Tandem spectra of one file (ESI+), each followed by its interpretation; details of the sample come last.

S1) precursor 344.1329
  80.948 (434)
  85.029 (573) C4H5O2+
  87.032 (478)
  97.029 (834) C5H5O2+
  107.049 (635) C7H7O+
  112.039 (371)
  119.049 (881) C8H7O+
  123.044 (1237) C7H7O2+
  127.039 (795) C6H7O3+
  136.075 (3044) C8H10NO+
  139.133 (337)
  143.057 (882)
  144.065 (1030) C6H10NO3+
  146.059 (352)
  147.043 (796) C9H7O2+
  148.075 (1629) C9H10NO+
  160.075 (448) C10H10NO+
  164.920 (1429)
  164.930 (1110)
  165.054 (3064) C9H9O3+
  176.065 (1872)
  182.081 (2715) C9H12NO3+
  187.075 (382)
  194.081 (911) C10H12NO3+
  226.044 (2057)
  246.786 (395)
  256.985 (394)
  262.106 (615) C14H16NO4+
  280.117 (4609) C14H18NO5+
  281.120 (1142)
  298.128 (766) C14H20NO6+
  308.112 (7294) C15H18NO6+
  309.116 (931)
  326.122 (9999) C15H20NO7+
  327.126 (1407)
Likely N-Fructosyl tyrosine, O=C(O)C(Cc1ccc(O)cc1)NCC1(O)OC(CO)C(O)C1O or a close isomer (C15H21NO8, [M+H]+). Class: Carboxylic acids and derivatives. Confidence 0.81. Retention 0.4 min.
Ranked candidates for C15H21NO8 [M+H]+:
- N-(1-deoxy-fructopyranos-1-yl)-tyrosine betaine, O=C(O)C(Cc1ccc(O)cc1)NCC1(O)OCC(O)C(O)C1O, p=0.18
- N-Fructosyl tyrosine, O=C(O)C(Cc1ccc(O)cc1)NCC1(O)OC(CO)C(O)C1O, p=0.17
- O=C(O)C(Cc1ccc(O)cc1)NCC(=O)C(O)C(O)C(O)CO, p=0.03
- not listed, p=0.62

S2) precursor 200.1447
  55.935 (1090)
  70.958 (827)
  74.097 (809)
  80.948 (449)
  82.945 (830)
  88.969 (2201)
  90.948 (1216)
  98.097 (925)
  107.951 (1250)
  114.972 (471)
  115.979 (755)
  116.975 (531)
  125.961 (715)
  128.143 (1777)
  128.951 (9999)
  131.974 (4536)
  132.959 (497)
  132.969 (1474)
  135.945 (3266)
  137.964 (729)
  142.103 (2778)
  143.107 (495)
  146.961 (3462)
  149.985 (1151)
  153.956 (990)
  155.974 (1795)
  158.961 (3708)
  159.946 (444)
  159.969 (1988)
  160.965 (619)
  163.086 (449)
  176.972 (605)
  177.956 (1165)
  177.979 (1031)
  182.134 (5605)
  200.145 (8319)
Precursor loses H2O to 182.134. Small ions: 128.143 C8H18N+. Retention 0.5 min.

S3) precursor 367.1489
  116.127 (622)
  118.007 (734)
  130.065 (1451) C9H8N+
  142.058 (786)
  144.080 (917) C10H10N+
  146.060 (1047) C9H8NO+
  156.080 (1737) C11H10N+
  164.920 (9999)
  175.034 (1456) C5H7N2O5+
  188.070 (2854) C11H10NO2+
  229.096 (3252) C13H13N2O2+
  230.099 (878)
  249.060 (2805)
  258.111 (1092) C15H16NO3+
  292.884 (704)
  331.125 (980)
  332.112 (1691) C17H18NO6+
  349.139 (806) C17H21N2O6+
Ion formula C17H23N2O7+; adduct and structure open. Confidence 0.99. Retention 1.0 min.

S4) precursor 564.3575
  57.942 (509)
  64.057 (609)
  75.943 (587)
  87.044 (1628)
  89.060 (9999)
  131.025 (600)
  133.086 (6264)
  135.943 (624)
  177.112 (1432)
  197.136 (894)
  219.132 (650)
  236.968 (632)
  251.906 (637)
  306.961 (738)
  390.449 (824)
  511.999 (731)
Small ions: 133.086 C6H13O3+, 89.060 C4H9O2+, 87.044 C4H7O2+. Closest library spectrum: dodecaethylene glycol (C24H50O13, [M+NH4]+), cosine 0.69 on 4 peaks; too weak to name it. Retention 2.7 min.

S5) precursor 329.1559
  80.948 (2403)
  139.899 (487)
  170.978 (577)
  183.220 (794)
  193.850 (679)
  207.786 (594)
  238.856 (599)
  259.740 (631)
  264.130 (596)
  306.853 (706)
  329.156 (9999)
Ion formula C14H26NaO7+; adduct and structure open. Another ion of the same compound would help confirm this. Retention 3.0 min.

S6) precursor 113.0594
  69.034 (6581) C4H5O+
  70.037 (288)
  70.066 (532)
  71.030 (882)
  72.081 (272)
  72.938 (253)
  80.035 (249)
  96.081 (707)
  113.060 (9999) C6H9O2+ precursor
Best ion formula, uncertain: C6H9O2+. Possibly formed in the source. Confidence 0.85. Retention 4.3 min.

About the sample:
Species: Homo sapiens
Acquired on: Q Exactive
Study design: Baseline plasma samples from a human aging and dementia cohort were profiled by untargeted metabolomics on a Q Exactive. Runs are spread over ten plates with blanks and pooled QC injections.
This injection: material: blood plasma
Study: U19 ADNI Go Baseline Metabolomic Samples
